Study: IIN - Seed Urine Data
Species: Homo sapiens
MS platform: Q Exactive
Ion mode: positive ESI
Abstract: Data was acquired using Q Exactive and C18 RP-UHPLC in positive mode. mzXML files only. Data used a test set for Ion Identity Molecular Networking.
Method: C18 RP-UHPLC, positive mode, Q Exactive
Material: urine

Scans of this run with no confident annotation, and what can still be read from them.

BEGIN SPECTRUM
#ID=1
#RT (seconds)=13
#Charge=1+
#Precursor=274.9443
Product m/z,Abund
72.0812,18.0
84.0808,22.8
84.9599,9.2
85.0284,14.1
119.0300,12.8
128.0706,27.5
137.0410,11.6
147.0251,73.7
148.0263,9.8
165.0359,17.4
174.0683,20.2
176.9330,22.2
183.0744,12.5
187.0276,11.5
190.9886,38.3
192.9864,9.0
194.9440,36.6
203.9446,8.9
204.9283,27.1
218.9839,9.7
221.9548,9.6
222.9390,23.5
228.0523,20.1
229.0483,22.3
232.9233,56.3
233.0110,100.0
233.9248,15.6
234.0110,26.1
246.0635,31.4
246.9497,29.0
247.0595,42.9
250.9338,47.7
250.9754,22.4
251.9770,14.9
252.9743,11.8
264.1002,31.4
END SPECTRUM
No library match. No confident formula. Mass differences fit CO to 246.9497. By mass alone: 72.0812 C4H10N+.

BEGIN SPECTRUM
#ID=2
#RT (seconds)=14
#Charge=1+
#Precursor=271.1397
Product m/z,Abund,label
61.0402,2.7,
64.0161,10.4,
70.0654,4.3,C4H8N+
81.0337,11.4,C5H5O+
81.0448,2.7,
83.0605,2.6,
84.0445,3.4,C4H6NO+
95.0602,18.3,C5H7N2+
110.0713,72.0,C5H8N3+
122.0711,3.3,C6H8N3+
124.0868,9.2,C6H10N3+
150.0662,29.4,C7H8N3O+
156.0769,69.1,C6H10N3O2+
157.0812,2.8,
164.0819,14.6,C8H10N3O+
167.0930,17.8,C7H11N4O+
190.0979,4.1,C10H12N3O+ (loss of CH7NO3)
190.9886,8.8,
192.1128,8.1,C10H14N3O+ (loss of CH5NO3)
207.0873,3.1,C9H11N4O2+ (loss of C2H8O2)
207.1241,10.6,C10H15N4O+ (loss of CH2O2 + H2O)
208.0716,9.6,C9H10N3O3+ (loss of C2H9NO)
208.1072,3.1,C10H14N3O2+ (loss of CH5NO2)
210.9145,12.2,
211.1077,5.4,C10H15N2O3+ (loss of CH4N2O)
222.0977,2.7,
225.0997,2.6,
225.1349,31.1,C10H17N4O2+ (loss of CH2O2)
226.1189,3.1,C10H16N3O3+ (loss of CH3NO)
228.9228,64.8,
229.9229,7.0,
242.9529,10.1,
253.0928,12.9,
254.0780,22.1,
265.9665,3.3,
271.1396,100.0,precursor
END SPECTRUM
Ion formula probably C11H19N4O4+. Confidence 0.66.

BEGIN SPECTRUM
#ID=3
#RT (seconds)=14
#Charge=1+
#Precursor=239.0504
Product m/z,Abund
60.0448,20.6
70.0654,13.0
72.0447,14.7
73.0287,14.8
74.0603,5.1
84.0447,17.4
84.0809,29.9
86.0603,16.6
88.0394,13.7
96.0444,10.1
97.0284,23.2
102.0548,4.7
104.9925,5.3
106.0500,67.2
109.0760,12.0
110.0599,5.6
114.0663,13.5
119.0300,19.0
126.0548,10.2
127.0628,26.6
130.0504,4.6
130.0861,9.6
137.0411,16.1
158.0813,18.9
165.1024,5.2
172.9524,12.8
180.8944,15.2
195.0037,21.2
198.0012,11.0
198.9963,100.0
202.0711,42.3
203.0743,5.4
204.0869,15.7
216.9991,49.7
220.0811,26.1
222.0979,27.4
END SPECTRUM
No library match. No confident formula. By mass alone: 109.0760 C6H9N2+, 106.0500 C3H8NO3+, 97.0284 C5H5O2+, 88.0394 C3H6NO2+, 86.0603 C4H8NO+, 84.0447 C4H6NO+, 74.0603 C3H8NO+, 73.0287 C3H5O2+, 72.0447 C3H6NO+, 70.0654 C4H8N+, 60.0448 C2H6NO+. Commonly read as 84.0447 (glutamate or glutamine fragment), though other structures fit.

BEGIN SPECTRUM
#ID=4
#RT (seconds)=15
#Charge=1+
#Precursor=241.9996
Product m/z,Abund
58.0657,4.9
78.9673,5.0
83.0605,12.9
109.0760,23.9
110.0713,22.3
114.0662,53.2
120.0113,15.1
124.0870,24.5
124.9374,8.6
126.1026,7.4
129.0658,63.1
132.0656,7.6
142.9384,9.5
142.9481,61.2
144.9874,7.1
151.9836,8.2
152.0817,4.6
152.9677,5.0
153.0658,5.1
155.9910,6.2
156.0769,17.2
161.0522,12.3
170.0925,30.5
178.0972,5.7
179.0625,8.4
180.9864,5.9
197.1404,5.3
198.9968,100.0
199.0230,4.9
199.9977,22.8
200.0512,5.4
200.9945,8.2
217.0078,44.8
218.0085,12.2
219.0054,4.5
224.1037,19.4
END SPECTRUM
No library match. No confident formula.

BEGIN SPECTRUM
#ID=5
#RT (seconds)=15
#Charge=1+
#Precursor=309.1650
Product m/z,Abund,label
76.0760,10.9,C3H10NO+
81.0338,10.4,C5H5O+
83.0217,49.2,
84.0445,8.2,C4H6NO+
84.0809,100.0,C5H10N+
96.0445,9.3,C5H6NO+
97.0282,4.7,C5H5O2+
98.0964,11.8,C6H12N+
110.0600,10.4,C6H8NO+
114.0663,17.1,
121.0286,9.3,C7H5O2+
126.0552,22.6,C6H8NO2+
128.0706,58.6,C6H10NO2+
130.0500,8.3,C5H8NO3+
130.0863,69.8,C6H12NO2+
136.0483,30.6,
142.0864,14.6,C7H12NO2+
142.9482,9.0,
144.0655,4.6,C6H10NO3+
146.0821,8.0,C6H12NO3+
147.1127,5.1,C6H15N2O2+
159.1135,20.0,C7H15N2O2+
167.0338,8.6,C8H7O4+
189.1595,57.5,C9H21N2O2+
195.0743,5.1,
196.8664,24.5,
210.1121,9.2,C11H16NO3+ (loss of CH9NO4)
225.1237,58.3,C11H17N2O3+ (loss of CH8O4)
226.0154,4.4,
255.1344,4.9,C12H19N2O4+ (loss of 3 H2O)
273.1098,4.5,
273.1442,25.4,C12H21N2O5+ (loss of 2 H2O)
274.0919,9.6,
291.1541,24.6,C12H23N2O6+ (loss of H2O)
292.1039,5.0,
309.1649,48.7,precursor
END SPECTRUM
[M+H]+ of C12H24N2O7; best candidate, uncertain: fructosyl-lysine, NC(CCCCNCC(=O)C(O)C(O)C(O)CO)C(=O)O. Likely class: Carboxylic acids and derivatives. Confidence 0.64.
Ranked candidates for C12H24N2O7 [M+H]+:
- fructosyl-lysine, NC(CCCCNCC(=O)C(O)C(O)C(O)CO)C(=O)O: 0.64
- NC(CCCCNCC1(O)OCC(O)C(O)C1O)C(=O)O: 0.04
- e-Fructoselysine, NC(CCCCNCC1(O)OC(CO)C(O)C1O)C(=O)O: 0.04
- NCCCCC(NCC1(O)OC(CO)C(O)C1O)C(=O)O: 0.03
- not listed: 0.25

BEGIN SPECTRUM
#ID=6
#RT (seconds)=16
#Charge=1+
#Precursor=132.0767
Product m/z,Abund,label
58.0656,8.9,C3H8N+ (loss of CH2N2O2)
59.0734,8.4,
60.0448,1.0,
61.0401,2.3,
72.0446,6.7,C3H6NO+ (loss of CH4N2O)
72.0810,8.5,
86.0601,5.1,
86.0712,1.2,
86.0965,7.5,
87.0554,4.4,C3H7N2O+ (loss of CH3NO)
90.0550,100.0,C3H8NO2+ (loss of CH2N2)
91.0581,1.8,
114.0550,2.2,
114.0662,3.4,
114.0914,16.9,
115.0502,1.8,
115.0948,1.8,
132.0768,55.2,precursor
END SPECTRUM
Likely Creatine, CN(CC(=O)O)C(=N)N (C4H9N3O2, [M+H]+). Likely class: Carboxylic acids and derivatives. Confidence 0.81.
Ranked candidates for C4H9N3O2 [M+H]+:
- Creatine, CN(CC(=O)O)C(=N)N: 0.81
- not listed: 0.19

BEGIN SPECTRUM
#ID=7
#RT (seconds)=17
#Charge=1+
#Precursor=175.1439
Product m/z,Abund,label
60.0561,14.6,
61.0401,9.4,
67.0546,3.3,
70.0654,17.6,C4H8N+
71.0495,10.4,C4H7O+
71.0606,3.0,
84.0809,100.0,C5H10N+ (loss of C3H9NO2)
85.0285,2.9,
85.0649,8.4,C5H9O+ (loss of C3H10N2O)
85.0842,3.0,
86.0602,2.8,
87.0442,5.7,C4H7O2+ (loss of C4H12N2)
88.0394,12.7,C3H6NO2+ (loss of C5H13N)
97.0284,6.5,
98.0600,2.5,
104.0707,2.4,
112.0508,2.2,
112.0757,4.5,C6H10NO+ (loss of C2H9NO)
114.0549,9.7,
114.0662,10.4,
115.0391,7.4,
116.0343,2.8,
116.0706,10.2,C5H10NO2+ (loss of C3H9N)
117.0546,4.5,
128.1070,2.4,
130.0862,69.9,C6H12NO2+ (loss of C2H7N)
130.0973,29.2,
130.1227,20.3,C7H16NO+ (loss of CH3NO)
131.0451,2.7,
131.0898,2.5,
132.0210,6.1,
134.0448,6.3,
134.0810,5.0,
158.0562,2.8,
158.1176,3.6,
175.1440,33.0,precursor
END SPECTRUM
C8H19N2O2+; most likely C8H18N2O2 as [M+H]+. No structure assigned. Likely class: Carboxylic acids and derivatives. Confidence 0.79.

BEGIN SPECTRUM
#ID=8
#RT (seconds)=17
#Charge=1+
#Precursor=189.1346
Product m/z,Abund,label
58.0656,3.8,
59.0734,4.3,
60.0812,11.0,C3H10N+
76.0759,100.0,C3H10NO+
77.0792,1.7,
84.0809,28.5,C5H10N+
119.0302,1.8,
126.0913,1.4,
130.0863,22.1,C6H12NO2+ (loss of CH5N3)
144.1383,1.5,
147.0250,5.6,
161.0519,1.3,
165.0356,1.0,
END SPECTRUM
Ion formula probably C7H17N4O2+. Confidence 0.79.

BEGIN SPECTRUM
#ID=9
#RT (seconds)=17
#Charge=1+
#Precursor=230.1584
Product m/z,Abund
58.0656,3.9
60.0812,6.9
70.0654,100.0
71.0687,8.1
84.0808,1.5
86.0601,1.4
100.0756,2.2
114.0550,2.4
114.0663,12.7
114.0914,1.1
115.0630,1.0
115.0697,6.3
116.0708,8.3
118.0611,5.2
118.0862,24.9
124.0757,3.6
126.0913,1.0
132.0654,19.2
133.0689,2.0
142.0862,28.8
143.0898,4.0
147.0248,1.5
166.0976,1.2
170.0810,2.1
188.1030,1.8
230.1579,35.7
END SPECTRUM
Ion formula C11H21N2O3+; adduct and structure open. What was isolated is the M+1 isotope of that ion. Confidence 0.93.

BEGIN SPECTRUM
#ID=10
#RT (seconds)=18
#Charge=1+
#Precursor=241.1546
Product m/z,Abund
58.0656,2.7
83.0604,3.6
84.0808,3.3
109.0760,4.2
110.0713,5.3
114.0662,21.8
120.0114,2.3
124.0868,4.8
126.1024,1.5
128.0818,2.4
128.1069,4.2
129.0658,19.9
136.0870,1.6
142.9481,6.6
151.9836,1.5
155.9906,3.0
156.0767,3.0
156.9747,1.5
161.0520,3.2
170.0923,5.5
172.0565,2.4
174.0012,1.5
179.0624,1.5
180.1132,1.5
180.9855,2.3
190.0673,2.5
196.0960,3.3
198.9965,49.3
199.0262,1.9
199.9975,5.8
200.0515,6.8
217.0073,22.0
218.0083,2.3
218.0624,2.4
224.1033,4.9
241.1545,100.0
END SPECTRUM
Ion formula probably C12H21N2O3+. This spectrum alone may not be enough to confirm it.

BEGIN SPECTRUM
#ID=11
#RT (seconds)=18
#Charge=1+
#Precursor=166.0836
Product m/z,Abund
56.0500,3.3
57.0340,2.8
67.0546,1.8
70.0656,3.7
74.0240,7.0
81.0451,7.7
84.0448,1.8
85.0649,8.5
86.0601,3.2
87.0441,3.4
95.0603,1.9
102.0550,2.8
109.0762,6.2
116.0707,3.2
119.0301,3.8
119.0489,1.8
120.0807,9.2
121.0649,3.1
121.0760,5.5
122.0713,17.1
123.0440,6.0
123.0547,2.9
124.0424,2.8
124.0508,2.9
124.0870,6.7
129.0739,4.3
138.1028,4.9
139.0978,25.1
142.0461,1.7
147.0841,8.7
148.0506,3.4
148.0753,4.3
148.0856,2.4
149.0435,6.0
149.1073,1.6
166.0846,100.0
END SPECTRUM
Ion formula C7H13NNaO2+; adduct and structure open. Another ion of the same compound would help confirm this.

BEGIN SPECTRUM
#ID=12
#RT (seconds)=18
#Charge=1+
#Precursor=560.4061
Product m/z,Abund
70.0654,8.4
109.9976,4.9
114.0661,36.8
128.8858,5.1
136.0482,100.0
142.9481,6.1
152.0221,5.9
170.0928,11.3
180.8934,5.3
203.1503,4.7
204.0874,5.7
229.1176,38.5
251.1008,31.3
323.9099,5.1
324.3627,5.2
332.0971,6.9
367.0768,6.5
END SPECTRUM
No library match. No confident formula. By mass alone: 114.0661 C4H8N3O+, 70.0654 C4H8N+.

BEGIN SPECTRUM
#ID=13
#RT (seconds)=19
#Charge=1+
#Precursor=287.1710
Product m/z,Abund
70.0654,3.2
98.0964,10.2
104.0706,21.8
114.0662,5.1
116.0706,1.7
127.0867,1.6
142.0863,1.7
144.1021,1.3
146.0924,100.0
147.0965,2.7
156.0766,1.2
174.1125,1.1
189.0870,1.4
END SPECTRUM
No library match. Tentative formulas, best first: C12H23N4O4+ 0.69. Top candidate: [M+H]+ of C12H22N4O4. Under C12H23N4O4+: peaks explained: 146.0924 C5H12N3O2+, 114.0662 C4H8N3O+, 104.0706 C4H10NO2+, 98.0964 C6H12N+.

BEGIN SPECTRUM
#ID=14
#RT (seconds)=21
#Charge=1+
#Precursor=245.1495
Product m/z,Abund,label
68.0497,1.7,
70.0654,10.5,C4H8N+
71.0606,1.7,
84.0445,4.9,C4H6NO+
84.0809,5.5,C5H10N+
86.0601,12.5,C4H8NO+
86.0965,59.3,C5H12N+
87.0998,1.2,
98.0602,1.3,
100.0758,3.5,
114.0548,3.3,
114.0662,6.6,
114.0914,2.5,
115.0866,3.9,
116.0706,10.0,C5H10NO2+
125.0346,3.7,
132.0656,100.0,C5H10NO3+
133.0690,2.7,
140.0705,2.0,
155.0451,2.6,
157.0973,3.0,
158.0813,6.1,C7H12NO3+ (loss of C4H9NO)
163.0502,1.2,
167.0452,1.3,
175.1080,2.5,
179.0450,1.5,
181.0972,3.0,
191.0452,2.7,
199.1442,1.5,
203.1505,1.4,
209.0558,2.4,
209.0912,1.3,
214.0531,2.8,
214.1186,1.6,
227.1030,4.3,
245.1478,33.3,precursor
END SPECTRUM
[M+H]+ of C11H20N2O4; a weak lead is CC(C)CC(N)C(=O)N1CC(O)CC1C(=O)O or something close to it. Likely class: Carboxylic acids and derivatives. Confidence 0.67.
Ranked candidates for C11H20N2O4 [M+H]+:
- CC(C)CC(N)C(=O)N1CC(O)CC1C(=O)O: 0.67
- isoleucyl-hydroxyproline, CCC(C)C(N)C(=O)N1CC(O)CC1C(=O)O: 0.13
- not listed: 0.20

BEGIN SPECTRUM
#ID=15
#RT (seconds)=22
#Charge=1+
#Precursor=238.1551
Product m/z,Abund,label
73.0287,1.8,
74.0239,1.9,
84.0444,1.5,
84.0809,15.2,C5H10N+
86.0965,3.6,
88.0393,2.0,
106.0500,1.8,
109.0760,8.3,C6H9N2+
110.0600,1.7,
110.0716,1.5,
114.0662,5.1,C4H8N3O+
120.0114,3.6,
120.9954,2.0,
121.0761,2.3,
130.0499,4.2,
130.0864,3.7,
136.0759,2.5,
146.0601,27.6,C9H8NO+ (loss of C3H12N2O)
147.0637,9.0,
150.0550,1.8,
151.0847,2.8,
162.0221,9.1,
175.1231,3.6,
177.0650,1.8,
177.1386,3.6,
178.0726,4.6,
192.0876,3.7,
192.1026,2.3,
193.1336,100.0,C11H17N2O+ (loss of CH3NO)
194.0673,4.0,
194.1375,5.3,
202.0166,1.6,
202.0715,1.7,
220.0820,7.5,
221.1286,5.8,C12H17N2O2+ (loss of NH3)
238.1552,85.8,precursor
END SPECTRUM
C12H20N3O2+; most likely C12H19N3O2 as [M+H]+. No structure assigned. Likely class: Carboxylic acids and derivatives. Confidence 0.82.
Ranked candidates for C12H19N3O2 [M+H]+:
- 2-amino-6-(pyridin-2-ylmethylamino)hexanoic acid, NC(CCCCNCc1ccccn1)C(=O)O: 0.43
- not listed: 0.57

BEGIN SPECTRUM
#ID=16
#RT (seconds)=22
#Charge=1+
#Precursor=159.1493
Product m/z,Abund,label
55.0183,3.5,
55.0547,5.2,C4H7+
56.0500,3.6,
57.0340,5.7,C3H5O+
60.0561,4.7,
61.0401,3.8,
69.0702,4.8,C5H9+ (loss of C3H10N2O)
70.0654,16.6,C4H8N+ (loss of C4H11NO)
71.0495,2.1,
72.0811,5.1,C4H10N+ (loss of C4H9NO)
74.0604,3.1,
83.0494,2.4,
85.0285,2.5,
86.0602,19.8,C4H8NO+ (loss of C4H11N)
86.0965,93.2,C5H12N+ (loss of C3H7NO)
87.0442,2.2,
87.0998,2.2,
96.0807,2.8,
98.0601,100.0,
98.0965,2.5,
99.0633,9.9,
100.0757,19.3,C5H10NO+ (loss of C3H9N)
101.0597,36.0,
103.1229,4.2,C5H15N2+ (loss of C3H4O)
112.0758,3.9,
113.0597,2.8,
113.0710,3.4,
116.0707,9.1,
118.0862,4.4,
124.0758,5.5,
141.0651,2.9,
142.0655,6.1,
142.0863,44.6,
142.1227,54.3,C8H16NO+ (loss of NH3)
143.1262,2.2,
159.1493,35.6,precursor
END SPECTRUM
C8H19N2O+; most likely C8H18N2O as [M+H]+. No structure assigned. Confidence 0.79.
Ranked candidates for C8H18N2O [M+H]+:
- C3:0 Cadaverine, CCC(=O)NCCCCCN: 0.22
- not listed: 0.78
